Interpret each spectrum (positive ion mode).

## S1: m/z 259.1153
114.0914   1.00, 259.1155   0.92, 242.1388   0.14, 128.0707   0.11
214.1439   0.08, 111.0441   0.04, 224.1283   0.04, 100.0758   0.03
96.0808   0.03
Tentative composition C10H20NaO6+. This ion alone may not settle the call. Much of the strong signal is not assigned to this ion. Elutes at 183 s.

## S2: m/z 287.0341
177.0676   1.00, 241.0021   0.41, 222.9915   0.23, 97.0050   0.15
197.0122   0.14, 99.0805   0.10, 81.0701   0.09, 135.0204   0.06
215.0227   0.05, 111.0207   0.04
Small ions: 81.0701 C6H9+. Elutes at 201 s.

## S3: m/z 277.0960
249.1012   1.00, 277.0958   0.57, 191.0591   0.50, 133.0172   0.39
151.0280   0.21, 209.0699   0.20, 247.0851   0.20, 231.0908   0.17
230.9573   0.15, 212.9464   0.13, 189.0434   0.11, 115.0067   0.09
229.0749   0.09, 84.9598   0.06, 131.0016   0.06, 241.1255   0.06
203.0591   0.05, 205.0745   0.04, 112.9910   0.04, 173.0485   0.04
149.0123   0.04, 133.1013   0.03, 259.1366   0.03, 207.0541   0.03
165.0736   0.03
Probably not a sample metabolite as such: calcium adduct ion, CaC10H21O6+. Elutes at 203 s.

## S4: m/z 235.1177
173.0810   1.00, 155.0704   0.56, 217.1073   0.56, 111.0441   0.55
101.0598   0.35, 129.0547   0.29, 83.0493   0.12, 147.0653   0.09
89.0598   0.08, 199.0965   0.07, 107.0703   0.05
Tentatively 6-[2-(2-hydroxyethoxy)ethoxy]-6-oxohexanoic acid, O=C(O)CCCCC(=O)OCCOCCO (C10H18O6, [M+H]+). Class: Hydroxy acids and derivatives. Elutes at 210 s.
Structure candidates for C10H18O6 [M+H]+, most likely first: 6-[2-(2-hydroxyethoxy)ethoxy]-6-oxohexanoic acid, O=C(O)CCCCC(=O)OCCOCCO: 53% | bis(2-hydroxyethyl) hexanedioate, O=C(CCCCC(=O)OCCO)OCCO: 18% | something else: 29%
Peaks: 83.0493 C5H7O+ loss of C5H12O5 | 89.0598 C4H9O2+ loss of C6H10O4 | 101.0598 C5H9O2+ loss of C5H10O4 | 107.0703 C4H11O3+ loss of C6H8O3 | 111.0441 C6H7O2+ loss of C4H12O4 | 129.0547 C6H9O3+ loss of C4H10O3 | 147.0653 C6H11O4+ loss of C4H8O2 | 155.0704 C8H11O3+ loss of C2H8O3 | 173.0810 C8H13O4+ loss of C2H6O2 | 199.0965 C10H15O4+ loss of 2 H2O | 217.1073 C10H17O5+ loss of H2O

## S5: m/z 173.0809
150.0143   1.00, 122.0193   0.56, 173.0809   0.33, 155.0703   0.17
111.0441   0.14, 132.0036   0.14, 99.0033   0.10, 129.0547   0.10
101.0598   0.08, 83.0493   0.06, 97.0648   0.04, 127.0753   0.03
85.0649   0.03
Ion formula C8H13O4+; adduct and structure open. Possibly formed in the source. Much of the strong signal is not assigned to this ion. Elutes at 211 s.

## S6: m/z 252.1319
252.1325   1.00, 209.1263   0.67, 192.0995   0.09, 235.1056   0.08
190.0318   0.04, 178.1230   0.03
Tentative composition C10H19N3NaO3+. Elutes at 228 s.
Peaks: 192.0995 C9H15NNaO2+ loss of CH4N2O | 209.1263 C9H18N2NaO2+ loss of HNCO | 235.1056 C10H16N2NaO3+ loss of NH3 | 252.1325 precursor

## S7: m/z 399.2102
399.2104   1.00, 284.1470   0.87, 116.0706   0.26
C23H31N2O2S+; most likely C23H30N2O2S as [M+H]+. No structure assigned. Elutes at 231 s.
Peaks: 116.0706 C5H10NO2+ | 284.1470 C18H22NS+ loss of C5H9NO2 | 399.2104 precursor

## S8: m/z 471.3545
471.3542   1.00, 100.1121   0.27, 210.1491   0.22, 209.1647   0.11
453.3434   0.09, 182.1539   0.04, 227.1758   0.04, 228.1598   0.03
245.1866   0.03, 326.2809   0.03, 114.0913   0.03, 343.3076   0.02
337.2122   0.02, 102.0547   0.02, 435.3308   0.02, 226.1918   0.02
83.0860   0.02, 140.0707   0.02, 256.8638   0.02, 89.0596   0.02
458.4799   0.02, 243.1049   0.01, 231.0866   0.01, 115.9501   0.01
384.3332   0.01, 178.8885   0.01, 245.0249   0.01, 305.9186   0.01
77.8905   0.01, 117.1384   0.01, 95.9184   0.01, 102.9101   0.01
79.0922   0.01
[M+H]+ of C24H46N4O5; a weak lead is NCCCCCCNC(=O)CCCCC(=O)NCCCCCCNC(=O)CCCCC(=O)O or something close to it. Elutes at 241 s.
Structure candidates for C24H46N4O5 [M+H]+, most likely first: NCCCCCCNC(=O)CCCCC(=O)NCCCCCCNC(=O)CCCCC(=O)O: 40% | something else: 60%
Peaks: 83.0860 C6H11+ | 100.1121 C6H14N+ | 102.0547 C4H8NO2+ | 114.0913 C6H12NO+ | 117.1384 C6H17N2+ | 140.0707 C7H10NO2+ | 182.1539 C11H20NO+ | 209.1647 C12H21N2O+ | 210.1491 C12H20NO2+ | 226.1918 C12H24N3O+ | 227.1758 C12H23N2O2+ | 228.1598 C12H22NO3+ | 245.1866 C12H25N2O3+ | 326.2809 C18H36N3O2+ loss of C6H11NO3 | 343.3076 C18H39N4O2+ loss of C6H8O3 | 453.3434 C24H45N4O4+ loss of H2O | 471.3542 precursor

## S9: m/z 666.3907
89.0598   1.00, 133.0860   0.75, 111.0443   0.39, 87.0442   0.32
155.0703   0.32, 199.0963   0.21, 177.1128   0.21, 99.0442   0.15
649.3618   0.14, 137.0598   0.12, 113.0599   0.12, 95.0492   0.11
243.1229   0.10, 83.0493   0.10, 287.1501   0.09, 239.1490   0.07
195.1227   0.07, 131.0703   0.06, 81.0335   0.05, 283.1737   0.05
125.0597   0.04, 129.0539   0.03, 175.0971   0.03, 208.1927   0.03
Tentative composition C28H60NO16+. This ion alone may not settle the call. Elutes at 244 s.
Peaks: 81.0335 C5H5O+ | 83.0493 C5H7O+ | 87.0442 C4H7O2+ | 89.0598 C4H9O2+ | 95.0492 C6H7O+ | 99.0442 C5H7O2+ | 111.0443 C6H7O2+ | 113.0599 C6H9O2+ | 131.0703 C6H11O3+ | 133.0860 C6H13O3+ | 137.0598 C8H9O2+ | 155.0703 C8H11O3+ | 177.1128 C8H17O4+ | 195.1227 C8H19O5+ | 199.0963 C10H15O4+ | 239.1490 C10H23O6+ | 243.1229 C12H19O5+ | 287.1501 C14H23O6+

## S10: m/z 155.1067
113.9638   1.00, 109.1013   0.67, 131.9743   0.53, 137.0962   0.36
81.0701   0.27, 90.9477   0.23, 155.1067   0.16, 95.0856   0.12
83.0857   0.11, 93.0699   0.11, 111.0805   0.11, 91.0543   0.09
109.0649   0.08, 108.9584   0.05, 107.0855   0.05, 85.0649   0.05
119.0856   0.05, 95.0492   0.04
C9H15O2+; most likely C9H14O2 as [M+H]+. No structure assigned. Elutes at 251 s.

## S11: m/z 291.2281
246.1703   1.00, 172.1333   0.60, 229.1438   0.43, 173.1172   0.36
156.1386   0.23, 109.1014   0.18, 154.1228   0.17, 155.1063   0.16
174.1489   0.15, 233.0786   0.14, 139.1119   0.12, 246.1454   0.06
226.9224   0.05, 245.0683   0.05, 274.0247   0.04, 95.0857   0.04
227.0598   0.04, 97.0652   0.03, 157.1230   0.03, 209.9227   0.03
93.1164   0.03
C14H31N2O4+; most likely C14H27NO4 as [M+NH4]+. No structure assigned. Elutes at 261 s.
Peaks: 109.1014 C8H13+ loss of C6H18N2O4 | 139.1119 C9H15O+ loss of C5H16N2O3 | 154.1228 C9H16NO+ loss of C5H15NO3 | 155.1063 C9H15O2+ loss of C5H16N2O2 | 156.1386 C9H18NO+ loss of C5H13NO3 | 172.1333 C9H18NO2+ loss of C5H13NO2 | 173.1172 C9H17O3+ loss of C5H14N2O | 174.1489 C9H20NO2+ loss of C5H11NO2 | 246.1703 C12H24NO4+ loss of C2H7N

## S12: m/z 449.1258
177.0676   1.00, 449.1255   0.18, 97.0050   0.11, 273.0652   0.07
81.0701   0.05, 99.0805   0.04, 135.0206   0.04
Tentatively CCC1(COP(C)(=O)OCC2(CC)COP(C)(=O)OC2)COP(C)(=O)OC1 (C15H31O9P3, [M+H]+). Class: Organic phosphonic acids and derivatives. Elutes at 262 s.
Structure candidates for C15H31O9P3 [M+H]+, most likely first: CCC1(COP(C)(=O)OCC2(CC)COP(C)(=O)OC2)COP(C)(=O)OC1: 68% | something else: 32%
Peaks: 81.0701 C6H9+ | 97.0050 CH6O3P+ | 177.0676 C7H14O3P+ | 273.0652 C8H19O6P2+ loss of C7H13O3P | 449.1255 precursor

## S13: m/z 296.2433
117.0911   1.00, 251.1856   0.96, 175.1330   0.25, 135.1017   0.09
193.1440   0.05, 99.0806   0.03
Tentatively CCOCC(C)OCC(C)OCC(C)OCC(C)O (C14H30O5, [M+NH4]+). Class: Organooxygen compounds. Elutes at 266 s.
Structure candidates for C14H30O5 [M+NH4]+, most likely first: CCOCC(C)OCC(C)OCC(C)OCC(C)O: 62% | 2-[2-[2-(2-ethoxypropoxy)propoxy]propoxy]propan-1-ol, CCOC(C)COC(C)COC(C)COC(C)CO: 6% | something else: 32%
Peaks: 117.0911 C6H13O2+ loss of C8H21NO3 | 135.1017 C6H15O3+ loss of C8H19NO2 | 193.1440 C9H21O4+ loss of C5H13NO | 251.1856 C12H27O5+ loss of C2H7N

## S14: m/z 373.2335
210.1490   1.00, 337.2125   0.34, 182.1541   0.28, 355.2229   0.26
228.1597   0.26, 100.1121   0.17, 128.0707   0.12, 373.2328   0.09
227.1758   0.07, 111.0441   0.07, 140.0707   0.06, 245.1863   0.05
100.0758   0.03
[M+H]+ of C18H32N2O6; a weak lead is O=C(O)CCCCC(=O)NCCCCCCNC(=O)CCCCC(=O)O or something close to it. Class: Carboxylic acids and derivatives. Elutes at 268 s.
Structure candidates for C18H32N2O6 [M+H]+, most likely first: O=C(O)CCCCC(=O)NCCCCCCNC(=O)CCCCC(=O)O: 25% | something else: 75%
Peaks: 100.1121 C6H14N+ | 111.0441 C6H7O2+ | 128.0707 C6H10NO2+ | 140.0707 C7H10NO2+ | 182.1541 C11H20NO+ loss of C7H13NO5 | 210.1490 C12H20NO2+ loss of C6H13NO4 | 227.1758 C12H23N2O2+ loss of C6H10O4 | 228.1597 C12H22NO3+ loss of C6H11NO3 | 245.1863 C12H25N2O3+ loss of C6H8O3 | 337.2125 C18H29N2O4+ loss of 2 H2O | 355.2229 C18H31N2O5+ loss of H2O | 373.2328 precursor

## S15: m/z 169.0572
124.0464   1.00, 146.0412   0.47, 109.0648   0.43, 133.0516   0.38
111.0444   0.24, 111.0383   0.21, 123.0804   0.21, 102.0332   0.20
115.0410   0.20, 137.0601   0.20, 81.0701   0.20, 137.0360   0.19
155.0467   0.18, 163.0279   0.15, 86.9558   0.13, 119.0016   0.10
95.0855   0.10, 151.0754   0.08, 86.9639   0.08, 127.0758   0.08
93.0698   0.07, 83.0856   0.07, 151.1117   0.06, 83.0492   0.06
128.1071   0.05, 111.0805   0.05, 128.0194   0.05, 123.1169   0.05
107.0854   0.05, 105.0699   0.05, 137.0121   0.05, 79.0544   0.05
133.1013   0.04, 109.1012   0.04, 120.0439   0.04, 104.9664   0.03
Small ions: 123.0804 C8H11O+, 109.0648 C7H9O+, 95.0855 C7H11+, 93.0698 C7H9+. Elutes at 279 s.

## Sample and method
Acquired on: Q Exactive
Run details: run type: blank
Project: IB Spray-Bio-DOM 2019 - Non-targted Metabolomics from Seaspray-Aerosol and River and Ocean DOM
